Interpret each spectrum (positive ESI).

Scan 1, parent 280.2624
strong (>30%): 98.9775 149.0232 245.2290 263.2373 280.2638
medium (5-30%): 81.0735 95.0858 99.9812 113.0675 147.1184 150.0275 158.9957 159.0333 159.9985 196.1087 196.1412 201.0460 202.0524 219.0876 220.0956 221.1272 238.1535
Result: Composition C18H34NO+; not identified further. tR 125 s.

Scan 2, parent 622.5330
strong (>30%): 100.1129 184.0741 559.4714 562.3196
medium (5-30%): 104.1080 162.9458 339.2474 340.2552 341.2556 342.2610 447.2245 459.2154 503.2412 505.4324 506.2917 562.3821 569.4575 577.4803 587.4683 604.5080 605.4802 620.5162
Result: Precursor loses C2H7N to 577.4803. Small ions: 104.1080 C5H14NO+, 100.1129 C6H14N+. No confident formula. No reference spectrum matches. tR 160 s.

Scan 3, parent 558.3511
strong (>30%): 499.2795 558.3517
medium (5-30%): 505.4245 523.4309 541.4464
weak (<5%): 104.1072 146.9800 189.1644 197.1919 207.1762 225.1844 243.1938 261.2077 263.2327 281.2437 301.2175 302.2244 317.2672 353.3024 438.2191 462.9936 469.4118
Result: Tentatively the lipid LPC 19:1 (C27H54NO7P, [M+Na]+). tR 129 s.
Assigned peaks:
  558.3517 C27H54NNaO7P+ precursor
  499.2795 C24H45NaO7P+ loss of C3H9N
  353.3024 C20H42NaO3+
  301.2175 C20H29O2+
  261.2077 C14H29O4+
  225.1844 C14H25O2+
  189.1644 C14H21+
  104.1072 C5H14NO+

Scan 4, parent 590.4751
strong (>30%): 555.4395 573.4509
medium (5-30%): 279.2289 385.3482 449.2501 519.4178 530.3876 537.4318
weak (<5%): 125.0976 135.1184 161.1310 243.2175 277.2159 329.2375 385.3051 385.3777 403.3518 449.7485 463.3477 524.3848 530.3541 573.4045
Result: Best ion formula, uncertain: C36H64NO5+. tR 147 s.
Assigned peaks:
  573.4509 C36H61O5+ loss of NH3
  555.4395 C36H59O4+ loss of H2O + NH3
  537.4318 C36H57O3+ loss of 2 H2O + NH3
  519.4178 C36H55O2+ loss of H9NO3
  385.3482 C27H45O+

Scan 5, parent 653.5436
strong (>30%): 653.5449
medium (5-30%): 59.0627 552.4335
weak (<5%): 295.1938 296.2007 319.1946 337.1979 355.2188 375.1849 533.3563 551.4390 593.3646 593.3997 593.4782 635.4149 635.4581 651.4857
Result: Best ion formula, uncertain: C38H73N2O6+. Another ion of the same compound would help confirm this. tR 127 s.

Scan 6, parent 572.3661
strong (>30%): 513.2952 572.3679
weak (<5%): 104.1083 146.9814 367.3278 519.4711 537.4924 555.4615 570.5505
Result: Best ion formula, uncertain: C28H56NNaO7P+. Another ion of the same compound would help confirm this. tR 157 s.
Assigned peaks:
  572.3679 C28H56NNaO7P+ precursor
  513.2952 C25H47NaO7P+ loss of C3H9N
  146.9814 C2H5NaO4P+

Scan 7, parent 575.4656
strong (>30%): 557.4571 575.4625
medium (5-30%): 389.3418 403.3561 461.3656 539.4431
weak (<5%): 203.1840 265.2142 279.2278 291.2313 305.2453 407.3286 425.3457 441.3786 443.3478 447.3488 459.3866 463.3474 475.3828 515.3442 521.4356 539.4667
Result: Precursor loses H2O to 557.4571, 3 H2O to 521.4356. No confident formula. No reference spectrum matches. tR 154 s.

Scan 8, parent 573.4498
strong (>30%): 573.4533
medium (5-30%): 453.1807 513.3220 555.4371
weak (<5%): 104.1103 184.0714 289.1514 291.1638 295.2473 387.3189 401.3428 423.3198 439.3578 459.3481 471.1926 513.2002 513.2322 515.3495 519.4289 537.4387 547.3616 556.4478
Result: Best ion formula, uncertain: C36H61O5+. tR 123 s.

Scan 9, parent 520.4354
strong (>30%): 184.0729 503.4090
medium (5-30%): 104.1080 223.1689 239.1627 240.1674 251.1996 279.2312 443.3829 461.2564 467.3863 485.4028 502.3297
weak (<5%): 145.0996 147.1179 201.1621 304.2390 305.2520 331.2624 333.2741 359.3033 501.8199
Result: Precursor loses H2O + NH3 to 485.4028. Small ions: 104.1080 C5H14NO+. No confident formula. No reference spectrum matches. tR 154 s.

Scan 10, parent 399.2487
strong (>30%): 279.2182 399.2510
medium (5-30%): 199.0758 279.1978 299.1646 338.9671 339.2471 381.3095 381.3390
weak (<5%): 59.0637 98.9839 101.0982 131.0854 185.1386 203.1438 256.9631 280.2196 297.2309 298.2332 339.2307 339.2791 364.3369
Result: Best ion formula, uncertain: C18H40O7P+. tR 126 s.

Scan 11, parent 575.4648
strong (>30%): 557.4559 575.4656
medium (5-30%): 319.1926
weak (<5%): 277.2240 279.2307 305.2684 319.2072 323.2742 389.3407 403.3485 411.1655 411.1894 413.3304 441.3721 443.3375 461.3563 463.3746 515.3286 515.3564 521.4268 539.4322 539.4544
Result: Best ion formula, uncertain: C36H63O5+. tR 124 s.
Assigned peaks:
  575.4656 C36H63O5+ precursor
  557.4559 C36H61O4+ loss of H2O
  441.3721 C30H49O2+
  389.3407 C26H45O2+
  319.1926 C19H27O4+
  305.2684 C17H37O4+
  279.2307 C18H31O2+

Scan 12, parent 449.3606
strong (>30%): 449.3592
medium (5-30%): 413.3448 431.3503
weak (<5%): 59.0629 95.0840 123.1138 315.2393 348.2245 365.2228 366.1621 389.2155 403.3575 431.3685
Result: Precursor loses H2O to 431.3503, CH2O2 to 403.3575. Ranked ion formulas (unconfirmed): C28H49O4+ (score 0.96, explains 39%). If right, neutral C28H48O4, [M+H]+. Under C28H49O4+: main product ions: 431.3503 C28H47O3+, 413.3448 C28H45O2+, 403.3575 C27H47O2+. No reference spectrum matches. tR 156 s.

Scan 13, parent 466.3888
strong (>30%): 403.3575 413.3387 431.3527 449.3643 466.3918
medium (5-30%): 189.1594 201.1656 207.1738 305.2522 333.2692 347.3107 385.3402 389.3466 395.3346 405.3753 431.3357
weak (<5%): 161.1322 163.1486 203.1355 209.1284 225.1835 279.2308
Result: Precursor loses NH3 to 449.3643, H2O + NH3 to 431.3527. No confident formula. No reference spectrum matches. tR 136 s.

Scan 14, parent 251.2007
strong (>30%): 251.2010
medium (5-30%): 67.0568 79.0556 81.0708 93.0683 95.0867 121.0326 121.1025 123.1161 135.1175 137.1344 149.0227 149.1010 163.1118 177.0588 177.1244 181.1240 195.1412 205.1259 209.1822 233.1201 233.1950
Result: Small ions: 135.1175 C10H15+, 95.0867 C7H11+, 81.0708 C6H9+. No confident formula. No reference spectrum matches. tR 133 s.

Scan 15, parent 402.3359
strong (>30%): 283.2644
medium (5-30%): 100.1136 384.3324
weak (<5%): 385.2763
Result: Ranked ion formulas (unconfirmed): C26H44NO2+ (score 0.78, explains 54%). If right, neutral C26H43NO2, [M+H]+. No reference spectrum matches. tR 123 s.

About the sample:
Run details: run type: pooled QC
Data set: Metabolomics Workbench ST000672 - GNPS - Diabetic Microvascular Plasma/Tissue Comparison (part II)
